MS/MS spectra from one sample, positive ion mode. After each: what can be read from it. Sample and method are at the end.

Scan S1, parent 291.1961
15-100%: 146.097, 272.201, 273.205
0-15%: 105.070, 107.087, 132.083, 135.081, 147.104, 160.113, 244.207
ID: Best ion formula, uncertain: C18H27O3+. RT = 4.1 min

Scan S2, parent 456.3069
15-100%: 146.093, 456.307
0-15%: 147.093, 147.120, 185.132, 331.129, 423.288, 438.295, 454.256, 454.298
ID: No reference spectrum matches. Ranked ion formulas (unconfirmed): C23H42N3O6+, score 0.24. RT = 4.1 min

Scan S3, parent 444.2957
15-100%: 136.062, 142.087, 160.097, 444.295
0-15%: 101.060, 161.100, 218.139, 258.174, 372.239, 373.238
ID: Composition C23H42NO7+; not identified further. This scan alone may not settle the call. Estimated probability 0.93. RT = 4.2 min.
Peak assignments: 444.295 precursor; 373.238 C23H33O4+; 372.239 C19H34NO6+; 218.139 C10H20NO4+; 160.097 C7H14NO3+; 142.087 C7H12NO2+; 136.062 C4H10NO4+; 101.060 C5H9O2+

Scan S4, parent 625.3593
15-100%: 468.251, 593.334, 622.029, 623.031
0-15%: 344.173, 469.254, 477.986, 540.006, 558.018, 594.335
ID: Composition C34H49N4O7+; not identified further. This scan alone may not settle the call. Some main peaks are unassigned, so the spectrum may be mixed. RT = 4.2 min

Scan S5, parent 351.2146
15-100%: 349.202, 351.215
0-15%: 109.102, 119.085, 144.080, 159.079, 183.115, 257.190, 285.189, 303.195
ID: Best ion formula, uncertain: C20H31O5+. This scan alone may not settle the call. RT = 4.2 min

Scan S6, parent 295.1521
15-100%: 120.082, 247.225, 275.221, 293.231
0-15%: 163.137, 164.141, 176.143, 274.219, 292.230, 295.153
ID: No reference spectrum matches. Formula: undetermined. Fragments with one fitting formula: 120.082 C8H10N+. RT = 4.3 min

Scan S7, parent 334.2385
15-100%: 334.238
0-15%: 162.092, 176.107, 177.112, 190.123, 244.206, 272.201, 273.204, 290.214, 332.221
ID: C20H32NO3+; most likely C20H31NO3 as [M+H]+. No structure assigned. Estimated probability 0.85. RT = 4.3 min.
Peak assignments: 334.238 precursor; 290.214 C18H28NO2+; 272.201 C18H26NO+; 244.206 C17H26N+; 190.123 C12H16NO+; 176.107 C11H14NO+; 162.092 C10H12NO+

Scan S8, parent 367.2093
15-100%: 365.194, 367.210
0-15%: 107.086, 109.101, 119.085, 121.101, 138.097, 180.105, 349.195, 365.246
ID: Best ion formula, uncertain: C18H32NaO6+. This scan alone may not settle the call. RT = 4.3 min

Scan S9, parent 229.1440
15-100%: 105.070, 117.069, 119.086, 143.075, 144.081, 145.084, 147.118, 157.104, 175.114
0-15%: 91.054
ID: Best ion formula, uncertain: C12H21O4+. Estimated probability 0.70. RT = 4.3 min.
Peak assignments: 175.114 C12H15O+; 147.118 C11H15+; 119.086 C9H11+; 117.069 C9H9+; 105.070 C8H9+; 91.054 C7H7+

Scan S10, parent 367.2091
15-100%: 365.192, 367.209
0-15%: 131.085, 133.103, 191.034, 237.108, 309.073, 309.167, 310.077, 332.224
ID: Best ion formula, uncertain: C18H32NaO6+. This scan alone may not settle the call. RT = 4.4 min

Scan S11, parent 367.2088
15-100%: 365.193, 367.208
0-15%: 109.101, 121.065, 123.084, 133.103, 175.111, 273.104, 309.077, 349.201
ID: Best ion formula, uncertain: C18H32NaO6+. This scan alone may not settle the call. RT = 4.4 min

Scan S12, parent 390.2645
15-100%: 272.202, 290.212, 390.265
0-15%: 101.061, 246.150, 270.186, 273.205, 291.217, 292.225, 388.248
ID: C23H36NO4+; most likely C23H35NO4 as [M+H]+. No structure assigned. Estimated probability 0.79. RT = 4.5 min.
Peak assignments: 390.265 precursor; 290.212 C18H28NO2+; 272.202 C18H26NO+; 270.186 C18H24NO+; 246.150 C15H20NO2+; 101.061 C5H9O2+

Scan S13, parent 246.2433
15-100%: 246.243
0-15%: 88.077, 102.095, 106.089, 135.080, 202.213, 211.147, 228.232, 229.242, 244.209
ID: Composition C14H32NO2+; not identified further. This scan alone may not settle the call. RT = 4.6 min

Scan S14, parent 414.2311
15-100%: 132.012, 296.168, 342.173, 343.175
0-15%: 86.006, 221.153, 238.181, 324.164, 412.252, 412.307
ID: C21H36NO5S+; most likely C21H35NO5S as [M+H]+. No structure assigned. Estimated probability 0.73. RT = 4.6 min.
Peak assignments: 342.173 C17H28NO4S+; 324.164 C17H26NO3S+; 238.181 C14H24NO2+; 221.153 C14H21O2+; 132.012 C4H6NO2S+; 86.006 C3H4NS+

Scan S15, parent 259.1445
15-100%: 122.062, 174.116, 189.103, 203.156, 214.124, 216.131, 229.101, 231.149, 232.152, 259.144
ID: C15H19N2O2+; most likely C15H18N2O2 as [M+H]+. No structure assigned. This scan alone may not settle the call. Estimated probability 0.72. RT = 4.6 min.
Peak assignments: 259.144 precursor; 231.149 C14H19N2O+; 214.124 C14H16NO+; 203.156 C13H19N2+; 189.103 C11H13N2O+; 122.062 C7H8NO+
Possible structures for C15H18N2O2 [M+H]+ (probability): CCC1=C(C)C(=O)NC1=Cc1[nH]c(C=O)c(C)c1C, p=0.10; other, p=0.90

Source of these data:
Organism or sample type: Ceratotherium simum simum
Mass spectrometer: maXis
Preparation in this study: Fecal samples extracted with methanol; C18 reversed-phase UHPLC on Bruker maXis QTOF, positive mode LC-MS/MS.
Extract: methanol
Material: feces
Method: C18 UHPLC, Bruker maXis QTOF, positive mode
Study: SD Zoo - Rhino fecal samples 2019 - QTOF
